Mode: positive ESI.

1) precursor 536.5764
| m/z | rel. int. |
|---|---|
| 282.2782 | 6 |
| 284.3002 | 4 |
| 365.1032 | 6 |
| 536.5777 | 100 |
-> C36H74NO+; most likely C36H73NO as [M+H]+. No structure assigned. tR 11.7 min.

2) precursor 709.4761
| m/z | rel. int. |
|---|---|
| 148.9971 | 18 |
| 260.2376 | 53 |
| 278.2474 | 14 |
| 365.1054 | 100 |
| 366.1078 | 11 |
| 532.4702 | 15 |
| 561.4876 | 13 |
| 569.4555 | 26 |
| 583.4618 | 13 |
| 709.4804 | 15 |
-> The ion is C38H71NaO8P+. Another ion of the same compound would help confirm this. tR 9.6 min.

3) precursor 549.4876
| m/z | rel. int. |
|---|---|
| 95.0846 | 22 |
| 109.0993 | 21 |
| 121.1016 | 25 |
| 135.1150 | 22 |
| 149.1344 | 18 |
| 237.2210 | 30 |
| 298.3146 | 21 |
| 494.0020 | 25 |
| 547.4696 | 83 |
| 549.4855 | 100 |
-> Ion formula probably C35H65O4+. tR 10.6 min.

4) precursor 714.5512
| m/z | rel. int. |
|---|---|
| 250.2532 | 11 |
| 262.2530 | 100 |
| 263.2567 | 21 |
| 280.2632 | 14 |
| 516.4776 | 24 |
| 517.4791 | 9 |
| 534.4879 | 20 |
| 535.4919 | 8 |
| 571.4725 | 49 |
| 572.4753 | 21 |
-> Tentatively the lipid HexCer 34:2;O3 (C40H75NO9, [M+H]+). Confidence 0.57. tR 10.0 min.
Peaks:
- 571.4725 C37H63O4+
- 534.4879 C34H64NO3+
- 516.4776 C34H62NO2+
- 280.2632 C18H34NO+
- 262.2530 C18H32N+
- 250.2532 C17H32N+

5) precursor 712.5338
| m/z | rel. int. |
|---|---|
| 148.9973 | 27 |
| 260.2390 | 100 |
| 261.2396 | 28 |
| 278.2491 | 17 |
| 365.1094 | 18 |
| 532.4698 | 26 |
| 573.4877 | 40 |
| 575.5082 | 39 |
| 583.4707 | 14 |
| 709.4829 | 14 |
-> The ion is C40H74NO9+. This scan alone may not settle the call. tR 9.6 min.

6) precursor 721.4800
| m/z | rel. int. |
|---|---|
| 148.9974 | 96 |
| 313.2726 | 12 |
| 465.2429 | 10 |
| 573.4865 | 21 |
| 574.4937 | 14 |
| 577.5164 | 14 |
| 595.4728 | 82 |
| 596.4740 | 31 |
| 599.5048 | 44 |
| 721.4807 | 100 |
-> C39H71NaO8P+; most likely C39H71O8P as [M+Na]+. No structure assigned. tR 9.5 min.

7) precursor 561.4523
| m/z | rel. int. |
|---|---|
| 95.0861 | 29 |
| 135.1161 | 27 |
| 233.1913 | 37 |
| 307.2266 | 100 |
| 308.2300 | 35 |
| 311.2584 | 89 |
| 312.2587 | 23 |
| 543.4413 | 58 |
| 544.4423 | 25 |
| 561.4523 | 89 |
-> Ion formula probably C35H61O5+. tR 10.0 min.
Peaks:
- 561.4523 C35H61O5+ precursor
- 543.4413 C35H59O4+ loss of H2O
- 311.2584 C19H35O3+
- 307.2266 C19H31O3+
- 135.1161 C10H15+
- 95.0861 C7H11+

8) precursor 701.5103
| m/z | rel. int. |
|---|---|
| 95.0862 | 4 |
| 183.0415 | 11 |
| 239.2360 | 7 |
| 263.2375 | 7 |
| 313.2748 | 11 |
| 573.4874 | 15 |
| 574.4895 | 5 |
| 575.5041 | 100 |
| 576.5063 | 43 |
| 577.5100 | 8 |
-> C39H74O8P+; most likely C39H73O8P as [M+H]+. No structure assigned. Likely class: Glycerophospholipids. Confidence 0.99. tR 10.2 min.
Candidates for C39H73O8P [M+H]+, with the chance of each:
- 1-palmitoyl-2-linoleoyl-glycero-3-phosphoethanol, CCCCCC=CCC=CCCCCCCCC(=O)OC(COC(=O)CCCCCCCCCCCCCCC)COP(=O)(O)OCC 0.30
- CCCCCC=CCC=CCCCCCCCC(=O)OCC(COP(=O)(O)OCC)OC(=O)CCCCCCCCCCCCCCC 0.13
- CCCCCC=CCC=CCCCCCCCC(=O)OC(COC(=O)C(C)CCCCCCCCCCCCC)COP(=O)(O)OCC 0.03
- other 0.54
Peaks:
- 575.5041 C37H67O4+
- 573.4874 C37H65O4+
- 313.2748 C19H37O3+
- 263.2375 C18H31O+
- 239.2360 C16H31O+
- 183.0415 C5H12O5P+
- 95.0862 C7H11+

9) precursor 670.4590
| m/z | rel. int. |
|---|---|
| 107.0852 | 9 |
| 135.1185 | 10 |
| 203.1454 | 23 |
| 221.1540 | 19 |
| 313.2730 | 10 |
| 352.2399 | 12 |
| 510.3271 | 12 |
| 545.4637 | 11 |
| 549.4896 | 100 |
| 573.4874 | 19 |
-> Fragments with one fitting formula: 107.0852 C8H11+. Formula: undetermined. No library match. tR 10.2 min.

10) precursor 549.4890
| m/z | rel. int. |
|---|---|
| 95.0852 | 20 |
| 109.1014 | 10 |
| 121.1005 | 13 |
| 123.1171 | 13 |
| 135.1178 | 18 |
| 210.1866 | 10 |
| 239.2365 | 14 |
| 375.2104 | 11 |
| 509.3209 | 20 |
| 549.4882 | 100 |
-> Ion formula probably C35H65O4+. tR 10.0 min.

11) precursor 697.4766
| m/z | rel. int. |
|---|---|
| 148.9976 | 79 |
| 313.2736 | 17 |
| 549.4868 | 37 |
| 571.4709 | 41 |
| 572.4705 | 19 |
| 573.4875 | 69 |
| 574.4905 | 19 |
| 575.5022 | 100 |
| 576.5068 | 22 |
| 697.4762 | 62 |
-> C37H71NaO8P+; most likely C37H71O8P as [M+Na]+. No structure assigned. Likely class: Glycerophospholipids. Confidence 0.77. tR 10.0 min.
Candidates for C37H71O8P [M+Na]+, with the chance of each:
- CCCCCCC=CCCCCCCCC(=O)OC(COC(=O)CCCCCCCCCCCCCCC)COP(=O)(O)OCC 0.30
- CCCCCCCCC=CCCCCCCCC(=O)OC(COC(=O)CCCCCCCCCCCCC)COP(=O)(O)OCC 0.05
- CCCCC=CCCCCCCCC(=O)OC(COC(=O)CCCCCCCCCCCCCCCCC)COP(=O)(O)OCC 0.03
- other 0.62
Peaks:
- 697.4762 C37H71NaO8P+ precursor
- 575.5022 C35H68NaO4+
- 573.4875 C35H66NaO4+
- 571.4709 C35H64NaO4+
- 313.2736 C19H37O3+
- 148.9976 C2H7NaO4P+

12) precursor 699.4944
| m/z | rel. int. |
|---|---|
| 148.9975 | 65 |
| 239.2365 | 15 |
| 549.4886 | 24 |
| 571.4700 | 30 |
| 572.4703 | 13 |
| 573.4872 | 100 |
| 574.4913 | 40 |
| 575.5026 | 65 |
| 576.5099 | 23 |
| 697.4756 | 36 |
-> Candidate ion formulas, none certain: C37H73NaO8P+ (92% of fragment height). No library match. tR 9.9 min.

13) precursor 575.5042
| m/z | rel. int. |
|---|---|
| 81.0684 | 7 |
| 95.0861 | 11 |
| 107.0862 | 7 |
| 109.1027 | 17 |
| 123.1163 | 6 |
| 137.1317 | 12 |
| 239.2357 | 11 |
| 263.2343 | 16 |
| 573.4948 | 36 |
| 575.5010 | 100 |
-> Ion formula probably C37H67O4+. This scan alone may not settle the call. tR 10.1 min.

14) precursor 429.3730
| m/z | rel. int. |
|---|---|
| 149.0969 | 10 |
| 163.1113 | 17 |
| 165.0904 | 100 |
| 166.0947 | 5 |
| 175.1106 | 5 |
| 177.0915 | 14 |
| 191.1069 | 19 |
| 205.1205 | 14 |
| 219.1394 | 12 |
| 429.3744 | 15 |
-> The ion is C29H49O2+. Likely class: Prenol lipids. This scan alone may not settle the call. Confidence 0.94. tR 10.7 min.
Candidates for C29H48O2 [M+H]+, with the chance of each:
- C=C(C)CCCC(C)CCCC(C)CCCC1(C)CCc2c(C)c(O)c(C)c(C)c2O1 0.30
- C=C(C)C(CCC(C)CCCC(C)C)CCC1(C)CCc2c(C)c(O)c(C)c(C)c2O1 0.03
- other 0.67
Peaks:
- 429.3744 C29H49O2+ precursor
- 191.1069 C12H15O2+
- 177.0915 C11H13O2+
- 165.0904 C10H13O2+
- 163.1113 C11H15O+
- 149.0969 C10H13O+

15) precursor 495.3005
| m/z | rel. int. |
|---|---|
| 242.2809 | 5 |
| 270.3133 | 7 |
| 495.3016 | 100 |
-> The ion is C29H45NaO3P+. Another ion of the same compound would help confirm this. tR 9.8 min.

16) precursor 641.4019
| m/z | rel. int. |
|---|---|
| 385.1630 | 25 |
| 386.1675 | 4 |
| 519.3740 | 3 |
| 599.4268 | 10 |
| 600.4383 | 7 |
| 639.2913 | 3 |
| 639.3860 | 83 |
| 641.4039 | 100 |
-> Ion formula probably C36H58NaO8+. tR 9.7 min.

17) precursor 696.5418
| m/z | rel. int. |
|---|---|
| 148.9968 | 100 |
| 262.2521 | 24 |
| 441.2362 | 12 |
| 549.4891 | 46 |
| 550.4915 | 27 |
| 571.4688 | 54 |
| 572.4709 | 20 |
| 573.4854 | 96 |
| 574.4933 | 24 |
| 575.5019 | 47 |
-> Ion formula probably C40H74NO8+. Confidence 0.56. tR 10.0 min.
Peaks:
- 575.5019 C37H67O4+
- 574.4933 C37H66O4+•
- 573.4854 C37H65O4+
- 549.4891 C35H65O4+
- 262.2521 C18H32N+

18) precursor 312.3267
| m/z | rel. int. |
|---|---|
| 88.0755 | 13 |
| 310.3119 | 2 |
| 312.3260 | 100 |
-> C20H42NO+; most likely C20H41NO as [M+H]+. No structure assigned. Confidence 0.82. tR 9.4 min.
Candidates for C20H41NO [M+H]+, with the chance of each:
- 4-hexadecylmorpholine, CCCCCCCCCCCCCCCCN1CCOCC1 0.34
- other 0.66
Peaks:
- 312.3260 C20H42NO+ precursor
- 88.0755 C4H10NO+

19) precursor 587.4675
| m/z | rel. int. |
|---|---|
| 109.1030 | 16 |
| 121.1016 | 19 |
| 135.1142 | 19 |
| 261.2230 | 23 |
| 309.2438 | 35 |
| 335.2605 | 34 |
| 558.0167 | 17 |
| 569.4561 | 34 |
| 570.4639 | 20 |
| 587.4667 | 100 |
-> The ion is C37H63O5+. tR 10.1 min.

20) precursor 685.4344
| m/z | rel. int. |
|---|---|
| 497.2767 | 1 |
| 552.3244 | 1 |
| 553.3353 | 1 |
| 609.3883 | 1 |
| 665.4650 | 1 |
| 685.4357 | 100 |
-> Ion formula probably C42H63NaO4P+. Another ion of the same compound would help confirm this. tR 11.8 min.

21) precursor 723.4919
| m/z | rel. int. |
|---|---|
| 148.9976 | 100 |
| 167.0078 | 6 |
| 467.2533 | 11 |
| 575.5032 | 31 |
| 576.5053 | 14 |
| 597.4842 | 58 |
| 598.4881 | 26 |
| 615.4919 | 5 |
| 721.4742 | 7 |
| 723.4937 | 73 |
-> [M+Na]+ of C39H73O8P; a weak lead is CCCCCC=CCC=CCCCCCCCC(=O)OCC(COP(=O)(O)OCC)OC(=O)CCCCCCCCCCCCCCC or something close to it. Likely class: Glycerophospholipids. Confidence 0.53. tR 11.4 min.
Candidates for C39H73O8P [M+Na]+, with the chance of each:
- 1-palmitoyl-2-linoleoyl-glycero-3-phosphoethanol, CCCCCC=CCC=CCCCCCCCC(=O)OC(COC(=O)CCCCCCCCCCCCCCC)COP(=O)(O)OCC 0.30
- CCCCCC=CCC=CCCCCCCCC(=O)OCC(COP(=O)(O)OCC)OC(=O)CCCCCCCCCCCCCCC 0.20
- CCCCCC=CCC=CCCCCCCCC(=O)OC(COC(=O)C(C)CCCCCCCCCCCCC)COP(=O)(O)OCC 0.04
- other 0.46
Peaks:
- 723.4937 C39H73NaO8P+ precursor
- 467.2533 C23H41NaO6P+
- 167.0078 C2H9NaO5P+
- 148.9976 C2H7NaO4P+

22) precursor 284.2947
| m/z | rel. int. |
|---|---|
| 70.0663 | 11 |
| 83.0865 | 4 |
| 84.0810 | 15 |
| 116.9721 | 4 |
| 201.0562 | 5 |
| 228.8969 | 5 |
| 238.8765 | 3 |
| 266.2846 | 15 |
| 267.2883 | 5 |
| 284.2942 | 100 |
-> C18H38NO+; most likely C18H37NO as [M+H]+. No structure assigned. tR 9.8 min.

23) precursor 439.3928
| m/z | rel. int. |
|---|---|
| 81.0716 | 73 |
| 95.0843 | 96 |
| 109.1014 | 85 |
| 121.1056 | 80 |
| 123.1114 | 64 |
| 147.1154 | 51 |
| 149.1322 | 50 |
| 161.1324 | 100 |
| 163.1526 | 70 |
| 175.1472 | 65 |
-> Ion formula probably C31H51O+. tR 10.3 min.

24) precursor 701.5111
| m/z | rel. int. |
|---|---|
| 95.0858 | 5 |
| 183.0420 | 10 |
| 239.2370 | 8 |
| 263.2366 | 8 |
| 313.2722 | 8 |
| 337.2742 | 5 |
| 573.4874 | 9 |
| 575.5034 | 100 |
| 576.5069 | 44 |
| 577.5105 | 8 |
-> C39H74O8P+; most likely C39H73O8P as [M+H]+. No structure assigned. Likely class: Glycerophospholipids. Confidence 1.00. tR 10.7 min.
Candidates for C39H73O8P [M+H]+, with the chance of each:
- 1-palmitoyl-2-linoleoyl-glycero-3-phosphoethanol, CCCCCC=CCC=CCCCCCCCC(=O)OC(COC(=O)CCCCCCCCCCCCCCC)COP(=O)(O)OCC 0.30
- CCCCCC=CCC=CCCCCCCCC(=O)OCC(COP(=O)(O)OCC)OC(=O)CCCCCCCCCCCCCCC 0.13
- CCCCCC=CCC=CCCCCCCCC(=O)OC(COC(=O)C(C)CCCCCCCCCCCCC)COP(=O)(O)OCC 0.03
- other 0.54
Peaks:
- 575.5034 C37H67O4+
- 573.4874 C37H65O4+
- 337.2742 C21H37O3+
- 263.2366 C18H31O+
- 239.2370 C16H31O+
- 183.0420 C5H12O5P+
- 95.0858 C7H11+

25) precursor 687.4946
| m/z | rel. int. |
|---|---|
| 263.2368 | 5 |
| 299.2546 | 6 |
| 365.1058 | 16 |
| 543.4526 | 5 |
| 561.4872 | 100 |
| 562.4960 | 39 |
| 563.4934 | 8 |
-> Likely CCCCCC=CCC=CCCCCCCCC(=O)OC(COC(=O)CCCCCCCCCCCCCC)COP(=O)(O)OCC or a close isomer (C38H71O8P, [M+H]+). Likely class: Glycerophospholipids. Confidence 0.78. tR 9.6 min.
Candidates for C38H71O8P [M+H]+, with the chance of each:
- CCCCCC=CCC=CCCCCCCCC(=O)OC(COC(=O)CCCCCCCCCCCCCC)COP(=O)(O)OCC 0.78
- CCCC=CCCCCCCCC(=O)OCC(COP(=O)(O)OCC)OC(=O)CCCCCCCCCC=CCCCCCCCC 0.03
- other 0.19
Peaks:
- 562.4960 C36H66O4+•
- 561.4872 C36H65O4+
- 543.4526 C32H64O4P+
- 263.2368 C18H31O+

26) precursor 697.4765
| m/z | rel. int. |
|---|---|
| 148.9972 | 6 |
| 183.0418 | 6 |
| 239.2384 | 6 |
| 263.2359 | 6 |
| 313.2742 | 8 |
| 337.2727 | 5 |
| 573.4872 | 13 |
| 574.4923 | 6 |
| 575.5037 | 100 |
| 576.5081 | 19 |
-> Candidate ion formulas, none certain: C34H70N2O10P+ (87% of fragment height). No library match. tR 10.8 min.

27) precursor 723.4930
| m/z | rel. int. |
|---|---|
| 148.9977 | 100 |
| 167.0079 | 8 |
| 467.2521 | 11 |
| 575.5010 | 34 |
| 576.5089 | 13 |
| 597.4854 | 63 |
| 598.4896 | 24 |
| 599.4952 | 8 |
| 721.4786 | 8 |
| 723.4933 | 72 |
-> [M+Na]+ of C39H73O8P; a weak lead is CCCCCC=CCC=CCCCCCCCC(=O)OCC(COP(=O)(O)OCC)OC(=O)CCCCCCCCCCCCCCC or something close to it. Likely class: Glycerophospholipids. Confidence 0.53. tR 10.9 min.
Candidates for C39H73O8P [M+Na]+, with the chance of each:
- 1-palmitoyl-2-linoleoyl-glycero-3-phosphoethanol, CCCCCC=CCC=CCCCCCCCC(=O)OC(COC(=O)CCCCCCCCCCCCCCC)COP(=O)(O)OCC 0.30
- CCCCCC=CCC=CCCCCCCCC(=O)OCC(COP(=O)(O)OCC)OC(=O)CCCCCCCCCCCCCCC 0.20
- CCCCCC=CCC=CCCCCCCCC(=O)OC(COC(=O)C(C)CCCCCCCCCCCCC)COP(=O)(O)OCC 0.04
- other 0.46
Peaks:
- 723.4933 C39H73NaO8P+ precursor
- 467.2521 C23H41NaO6P+
- 167.0079 C2H9NaO5P+
- 148.9977 C2H7NaO4P+

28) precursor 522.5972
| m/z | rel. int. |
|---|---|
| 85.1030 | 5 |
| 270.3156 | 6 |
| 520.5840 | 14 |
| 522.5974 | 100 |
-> The ion is C36H76N+. tR 11.4 min.

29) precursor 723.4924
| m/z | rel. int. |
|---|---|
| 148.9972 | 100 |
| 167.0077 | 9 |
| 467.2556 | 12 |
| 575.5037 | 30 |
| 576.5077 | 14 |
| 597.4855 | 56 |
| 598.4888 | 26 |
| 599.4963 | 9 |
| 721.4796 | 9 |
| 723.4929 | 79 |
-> [M+Na]+ of C39H73O8P; a weak lead is CCCCCC=CCC=CCCCCCCCC(=O)OCC(COP(=O)(O)OCC)OC(=O)CCCCCCCCCCCCCCC or something close to it. Likely class: Glycerophospholipids. Confidence 0.53. tR 10.4 min.
Candidates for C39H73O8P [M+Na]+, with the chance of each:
- 1-palmitoyl-2-linoleoyl-glycero-3-phosphoethanol, CCCCCC=CCC=CCCCCCCCC(=O)OC(COC(=O)CCCCCCCCCCCCCCC)COP(=O)(O)OCC 0.30
- CCCCCC=CCC=CCCCCCCCC(=O)OCC(COP(=O)(O)OCC)OC(=O)CCCCCCCCCCCCCCC 0.20
- CCCCCC=CCC=CCCCCCCCC(=O)OC(COC(=O)C(C)CCCCCCCCCCCCC)COP(=O)(O)OCC 0.04
- other 0.46
Peaks:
- 723.4929 C39H73NaO8P+ precursor
- 575.5037 C37H67O4+
- 167.0077 C2H9NaO5P+
- 148.9972 C2H7NaO4P+

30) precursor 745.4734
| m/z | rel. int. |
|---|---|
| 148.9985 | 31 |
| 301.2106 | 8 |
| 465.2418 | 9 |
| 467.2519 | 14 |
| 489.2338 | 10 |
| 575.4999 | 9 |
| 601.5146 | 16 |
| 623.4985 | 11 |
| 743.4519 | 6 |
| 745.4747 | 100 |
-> Candidate ion formulas, none certain: C36H71N2NaO10P+ (94% of fragment height). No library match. tR 11.7 min.

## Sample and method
Source given for the study: food metagenome
Mass spectrometer: maXis
Material: Mango_raw
Title: Qemistree Food data set with inputs
